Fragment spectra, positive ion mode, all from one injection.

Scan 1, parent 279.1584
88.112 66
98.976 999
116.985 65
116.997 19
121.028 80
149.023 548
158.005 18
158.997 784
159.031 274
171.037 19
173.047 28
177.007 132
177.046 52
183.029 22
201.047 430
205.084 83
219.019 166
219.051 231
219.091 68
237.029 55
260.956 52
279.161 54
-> Likely calcium adduct ion: CaC10H27N2O4+. Observed at 3.5 min.

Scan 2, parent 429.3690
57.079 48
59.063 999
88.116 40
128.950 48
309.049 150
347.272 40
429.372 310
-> The ion is C24H49N2O4+. This ion alone may not settle the call. Observed at 3.6 min.

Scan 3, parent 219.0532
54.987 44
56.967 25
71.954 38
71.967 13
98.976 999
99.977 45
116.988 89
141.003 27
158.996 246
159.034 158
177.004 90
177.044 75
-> Likely metal adduct ion. Observed at 3.6 min.

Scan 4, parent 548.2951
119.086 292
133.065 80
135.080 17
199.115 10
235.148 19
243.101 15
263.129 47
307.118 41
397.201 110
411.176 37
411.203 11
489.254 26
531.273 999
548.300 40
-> C33H42NO6+; most likely C33H38O6 as [M+NH4]+. No structure assigned. Observed at 3.6 min.
Fragment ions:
119.086: C9H11+
133.065: C9H9O+
263.129: C15H19O4+
307.118: C16H19O6+
397.201: C24H29O5+ loss of C9H13NO
531.273: C33H39O6+ loss of NH3
548.300: C33H42NO6+ (precursor)

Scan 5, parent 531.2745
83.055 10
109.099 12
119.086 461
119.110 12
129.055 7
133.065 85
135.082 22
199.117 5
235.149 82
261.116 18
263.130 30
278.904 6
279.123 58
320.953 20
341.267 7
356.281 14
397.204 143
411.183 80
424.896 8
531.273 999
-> Tentative composition C33H39O6+. This ion alone may not settle the call. Observed at 3.6 min.
Fragment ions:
119.086: C9H11+
133.065: C9H9O+
135.082: C9H11O+
235.149: C18H19+
263.130: C15H19O4+
279.123: C15H19O5+
397.204: C24H29O5+ loss of C9H10O
411.183: C24H27O6+ loss of C9H12
531.273: C33H39O6+ (precursor)

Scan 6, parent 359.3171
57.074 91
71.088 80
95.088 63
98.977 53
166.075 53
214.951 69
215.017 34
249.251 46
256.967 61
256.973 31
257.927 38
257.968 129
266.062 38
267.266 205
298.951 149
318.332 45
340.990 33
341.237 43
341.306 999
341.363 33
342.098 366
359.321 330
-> The ion is C21H43O4+. A better scan would help confirm this. Observed at 3.7 min.
Fragment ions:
341.306: C21H41O3+ loss of H2O

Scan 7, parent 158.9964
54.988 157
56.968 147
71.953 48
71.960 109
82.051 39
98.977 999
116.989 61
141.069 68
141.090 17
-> Likely inorganic or metal-containing ion. Observed at 3.7 min.

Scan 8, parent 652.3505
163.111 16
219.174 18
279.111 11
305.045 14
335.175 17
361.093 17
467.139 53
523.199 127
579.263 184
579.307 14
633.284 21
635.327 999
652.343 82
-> Tentative composition C34H56NO7P2+. Observed at 3.8 min.
Fragment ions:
467.139: C22H29O7P2+ loss of C12H27N
523.199: C26H37O7P2+ loss of C8H19N
579.263: C30H45O7P2+ loss of C4H11N
635.327: C34H53O7P2+ loss of NH3

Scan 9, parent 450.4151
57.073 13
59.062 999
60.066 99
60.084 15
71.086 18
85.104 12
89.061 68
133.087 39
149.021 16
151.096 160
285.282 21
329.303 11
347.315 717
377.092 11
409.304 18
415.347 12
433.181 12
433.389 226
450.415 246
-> Tentative composition C25H56NO5+. Observed at 3.8 min.
Fragment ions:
151.096: C6H15O4+
347.315: C20H43O4+ loss of C5H13NO
433.389: C25H53O5+ loss of NH3
450.415: C25H56NO5+ (precursor)

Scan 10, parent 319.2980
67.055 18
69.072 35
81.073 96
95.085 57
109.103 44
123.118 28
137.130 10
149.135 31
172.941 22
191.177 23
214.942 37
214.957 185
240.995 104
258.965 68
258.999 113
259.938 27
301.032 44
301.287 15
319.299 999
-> Tentative composition C22H39O+. A better scan would help confirm this. Observed at 3.8 min.

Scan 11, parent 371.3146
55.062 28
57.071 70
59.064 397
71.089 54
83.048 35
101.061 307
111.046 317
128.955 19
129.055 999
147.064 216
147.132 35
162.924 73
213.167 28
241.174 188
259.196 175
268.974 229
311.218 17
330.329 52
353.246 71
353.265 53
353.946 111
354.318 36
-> The ion is C22H43O4+. A better scan would help confirm this. Observed at 4.3 min.

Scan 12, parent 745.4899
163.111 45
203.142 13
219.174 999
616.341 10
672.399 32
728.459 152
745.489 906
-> [M+NH4]+ of C44H61N3O6; best candidate, uncertain: CC(C)(C)c1cc(Cn2c(=O)n(Cc3cc(C(C)(C)C)c(O)c(C(C)(C)C)c3)c(=O)n(Cc3cc(C(C)(C)C)c(O)c(C(C)(C)C)c3)c2=O)ccc1O. Likely class: Benzene and substituted derivatives. Observed at 4.3 min.
Ranked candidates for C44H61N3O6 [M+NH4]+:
CC(C)(C)c1cc(Cn2c(=O)n(Cc3cc(C(C)(C)C)c(O)c(C(C)(C)C)c3)c(=O)n(Cc3cc(C(C)(C)C)c(O)c(C(C)(C)C)c3)c2=O)ccc1O, p=0.67
not listed, p=0.33
Fragment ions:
163.111: C11H15O+
219.174: C15H23O+
728.459: C44H62N3O6+ loss of NH3
745.489: C44H65N4O6+ (precursor)

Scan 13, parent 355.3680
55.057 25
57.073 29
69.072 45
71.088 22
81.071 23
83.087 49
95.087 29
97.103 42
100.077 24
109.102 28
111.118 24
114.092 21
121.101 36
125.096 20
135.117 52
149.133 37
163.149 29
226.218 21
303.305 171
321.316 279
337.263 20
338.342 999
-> Tentative composition C22H47N2O+. Observed at 4.5 min.
Fragment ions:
135.117: C10H15+
338.342: C22H44NO+ loss of NH3

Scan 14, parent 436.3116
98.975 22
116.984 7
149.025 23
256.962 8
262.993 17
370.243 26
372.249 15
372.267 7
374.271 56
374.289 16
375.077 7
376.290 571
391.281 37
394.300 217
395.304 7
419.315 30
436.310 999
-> Precursor loses C2H2O to 394.300, C2H4O2 to 376.290. Observed at 4.5 min.

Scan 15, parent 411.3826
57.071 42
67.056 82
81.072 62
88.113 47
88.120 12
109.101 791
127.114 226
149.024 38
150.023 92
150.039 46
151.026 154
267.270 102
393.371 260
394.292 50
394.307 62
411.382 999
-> Tentative composition C26H51O3+. A better scan would help confirm this. Observed at 4.6 min.
Fragment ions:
57.071: C4H9+
109.101: C8H13+
267.270: C18H35O+ loss of C8H16O2
393.371: C26H49O2+ loss of H2O
411.382: C26H51O3+ (precursor)

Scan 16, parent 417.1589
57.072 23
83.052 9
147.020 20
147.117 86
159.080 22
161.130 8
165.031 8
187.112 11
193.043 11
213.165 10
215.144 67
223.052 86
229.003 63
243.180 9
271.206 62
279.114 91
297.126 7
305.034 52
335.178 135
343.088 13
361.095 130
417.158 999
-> [M+H]+ of C19H30O6P2; best candidate, uncertain: CC(C)(C)c1ccc(OP2OCC3(COP(O)OC3)CO2)c(C(C)(C)C)c1. Likely class: Benzene and substituted derivatives. Observed at 4.6 min.
Ranked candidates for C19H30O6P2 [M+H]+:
CC(C)(C)c1ccc(OP2OCC3(COP(O)OC3)CO2)c(C(C)(C)C)c1, p=0.69
not listed, p=0.31
Fragment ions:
147.020: C5H8O3P+
147.117: C11H15+
159.080: C11H11O+
187.112: C13H15O+
213.165: C16H21+
215.144: C15H19O+
223.052: C11H12O3P+ loss of C8H19O3P
229.003: C5H11O6P2+ loss of C14H20
305.034: C11H15O6P2+ loss of C8H16
335.178: C19H28O3P+ loss of H3O3P
343.088: C15H21O5P2+ loss of C4H10O
361.095: C15H23O6P2+ loss of C4H8
417.158: C19H31O6P2+ (precursor)

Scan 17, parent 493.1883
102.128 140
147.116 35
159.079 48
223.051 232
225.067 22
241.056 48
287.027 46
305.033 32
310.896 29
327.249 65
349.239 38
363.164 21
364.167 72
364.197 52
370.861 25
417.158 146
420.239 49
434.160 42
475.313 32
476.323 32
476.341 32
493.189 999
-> Tentative composition C25H35O6P2+. A better scan would help confirm this. Observed at 4.7 min.

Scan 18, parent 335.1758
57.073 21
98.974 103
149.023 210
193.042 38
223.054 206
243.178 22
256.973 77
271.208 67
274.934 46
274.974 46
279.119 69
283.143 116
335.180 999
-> Tentative composition C19H28O3P+. May be an in-source fragment. Observed at 4.7 min.

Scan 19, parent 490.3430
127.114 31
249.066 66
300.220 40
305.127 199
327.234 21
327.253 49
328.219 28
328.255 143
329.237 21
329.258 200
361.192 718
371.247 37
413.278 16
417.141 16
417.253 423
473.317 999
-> Tentative composition C29H49NO3P+. Likely class: Benzene and substituted derivatives. Observed at 4.7 min.
Ranked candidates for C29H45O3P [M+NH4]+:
bis(2,4-ditert-butylphenyl) methyl phosphite, COP(Oc1ccc(C(C)(C)C)cc1C(C)(C)C)Oc1ccc(C(C)(C)C)cc1C(C)(C)C, p=0.30
CC(C)(C)c1ccc(OP(C)(=O)Oc2ccc(C(C)(C)C)cc2C(C)(C)C)c(C(C)(C)C)c1, p=0.11
not listed, p=0.59
Fragment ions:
361.192: C21H30O3P+ loss of C8H19N
417.253: C25H38O3P+ loss of C4H11N
473.317: C29H46O3P+ loss of NH3

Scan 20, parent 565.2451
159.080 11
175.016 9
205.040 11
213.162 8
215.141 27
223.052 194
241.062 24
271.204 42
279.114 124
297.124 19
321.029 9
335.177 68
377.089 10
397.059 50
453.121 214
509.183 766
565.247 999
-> Tentative composition C29H43O7P2+. Observed at 4.7 min.
Fragment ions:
223.052: C11H12O3P+
271.204: C19H27O+
397.059: C17H19O7P2+ loss of C12H24
453.121: C21H27O7P2+ loss of C8H16
509.183: C25H35O7P2+ loss of C4H8
565.247: C29H43O7P2+ (precursor)

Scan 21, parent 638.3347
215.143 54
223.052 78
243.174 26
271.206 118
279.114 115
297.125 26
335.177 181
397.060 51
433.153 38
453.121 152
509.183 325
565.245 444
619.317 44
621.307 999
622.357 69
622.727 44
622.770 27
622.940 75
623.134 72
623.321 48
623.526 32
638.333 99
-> Tentative composition C33H54NO7P2+. Observed at 4.8 min.
Ranked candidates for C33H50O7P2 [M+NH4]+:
CC(C)(C)c1ccc(OP2OCC3(CO2)COP(=O)(Oc2ccc(C(C)(C)C)cc2C(C)(C)C)OC3)c(C(C)(C)C)c1, p=0.30
not listed, p=0.70
Fragment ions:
215.143: C15H19O+
223.052: C11H12O3P+
271.206: C19H27O+
397.060: C17H19O7P2+
453.121: C21H27O7P2+ loss of C12H27N
509.183: C25H35O7P2+ loss of C8H19N
565.245: C29H43O7P2+ loss of C4H11N
621.307: C33H51O7P2+ loss of NH3
638.333: C33H54NO7P2+ (precursor)

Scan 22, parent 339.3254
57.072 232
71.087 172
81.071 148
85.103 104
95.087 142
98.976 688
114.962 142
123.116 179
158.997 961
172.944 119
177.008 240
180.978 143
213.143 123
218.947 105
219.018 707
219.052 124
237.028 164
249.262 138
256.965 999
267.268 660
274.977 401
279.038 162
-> Small ions: 123.116 C9H15+. Observed at 4.9 min.

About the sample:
Species: Homo sapiens
Method: positive mode
Clinical group: proliferative diabetic retinopathy
Material: vitreous body
Title: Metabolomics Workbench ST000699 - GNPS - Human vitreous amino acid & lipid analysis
